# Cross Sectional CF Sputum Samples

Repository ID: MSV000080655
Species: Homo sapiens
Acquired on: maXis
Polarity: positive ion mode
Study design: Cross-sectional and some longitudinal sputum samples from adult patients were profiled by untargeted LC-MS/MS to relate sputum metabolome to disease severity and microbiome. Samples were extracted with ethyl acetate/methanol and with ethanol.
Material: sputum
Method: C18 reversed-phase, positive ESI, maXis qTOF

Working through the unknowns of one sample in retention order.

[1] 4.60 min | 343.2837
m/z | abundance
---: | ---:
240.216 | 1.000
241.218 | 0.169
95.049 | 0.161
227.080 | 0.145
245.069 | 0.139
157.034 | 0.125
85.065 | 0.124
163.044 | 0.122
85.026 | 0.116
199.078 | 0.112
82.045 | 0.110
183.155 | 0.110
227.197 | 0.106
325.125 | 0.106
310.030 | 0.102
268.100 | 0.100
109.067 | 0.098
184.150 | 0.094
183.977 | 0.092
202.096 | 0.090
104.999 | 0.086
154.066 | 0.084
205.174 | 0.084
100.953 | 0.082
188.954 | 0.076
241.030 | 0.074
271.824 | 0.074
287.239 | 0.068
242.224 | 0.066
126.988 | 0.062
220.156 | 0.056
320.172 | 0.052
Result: Tentative composition C20H39O4+. Some main peaks are unassigned, so the spectrum may be mixed.

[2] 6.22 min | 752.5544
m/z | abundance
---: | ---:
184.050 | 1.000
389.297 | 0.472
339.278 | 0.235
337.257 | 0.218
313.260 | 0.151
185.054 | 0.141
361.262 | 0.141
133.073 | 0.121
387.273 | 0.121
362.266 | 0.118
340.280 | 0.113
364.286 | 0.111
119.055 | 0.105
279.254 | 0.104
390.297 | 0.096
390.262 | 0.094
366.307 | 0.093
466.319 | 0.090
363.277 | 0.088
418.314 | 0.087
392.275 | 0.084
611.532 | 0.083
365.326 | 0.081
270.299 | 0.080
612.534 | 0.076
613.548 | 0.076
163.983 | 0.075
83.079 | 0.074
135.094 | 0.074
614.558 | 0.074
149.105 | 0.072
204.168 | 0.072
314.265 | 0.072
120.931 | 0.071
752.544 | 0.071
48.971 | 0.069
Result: Tentative formulas, best first: C41H80NNaO7P+ (score 0.32, explains 96%). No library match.

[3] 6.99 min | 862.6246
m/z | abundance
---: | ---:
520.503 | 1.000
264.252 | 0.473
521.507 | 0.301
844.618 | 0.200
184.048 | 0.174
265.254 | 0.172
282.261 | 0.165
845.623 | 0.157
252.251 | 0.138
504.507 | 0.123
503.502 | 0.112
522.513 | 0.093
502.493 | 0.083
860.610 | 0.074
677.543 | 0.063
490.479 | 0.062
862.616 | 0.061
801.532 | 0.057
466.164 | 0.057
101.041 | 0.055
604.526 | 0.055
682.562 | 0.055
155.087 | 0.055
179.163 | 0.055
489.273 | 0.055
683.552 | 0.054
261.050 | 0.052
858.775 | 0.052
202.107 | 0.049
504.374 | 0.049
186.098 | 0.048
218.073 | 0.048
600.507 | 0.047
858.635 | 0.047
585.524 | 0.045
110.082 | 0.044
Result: Composition C46H88NO13+; not identified further.

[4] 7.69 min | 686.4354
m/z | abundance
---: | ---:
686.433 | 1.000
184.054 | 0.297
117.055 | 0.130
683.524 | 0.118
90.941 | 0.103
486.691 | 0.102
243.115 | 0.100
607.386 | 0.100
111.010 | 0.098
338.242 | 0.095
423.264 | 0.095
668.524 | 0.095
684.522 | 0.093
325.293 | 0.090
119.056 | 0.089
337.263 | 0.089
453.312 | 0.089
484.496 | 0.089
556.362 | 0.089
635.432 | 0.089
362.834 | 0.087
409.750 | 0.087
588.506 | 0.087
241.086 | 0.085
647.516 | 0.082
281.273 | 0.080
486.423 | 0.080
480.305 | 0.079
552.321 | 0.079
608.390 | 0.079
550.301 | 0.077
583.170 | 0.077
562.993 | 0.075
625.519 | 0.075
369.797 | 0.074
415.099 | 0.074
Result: Precursor loses C6H6 to 608.390. Fragments with one fitting formula: 117.055 C5H9O3+. No confident formula. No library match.
